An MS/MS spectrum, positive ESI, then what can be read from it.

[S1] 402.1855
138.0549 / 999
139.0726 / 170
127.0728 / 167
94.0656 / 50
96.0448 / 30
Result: Small ions: 138.0549 C7H8NO2+, 94.0656 C6H8N+. Eluted at 1.4 min.

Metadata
The study covers: Fungi, Bacteria, Eukaryota
Preparation in this study: Sediment extracts analysed by UHPLC coupled to Q Exactive Orbitrap mass spectrometer.
Material: ocean sediment
Method: UHPLC Q Exactive Orbitrap
Data set: Ocean Sediments
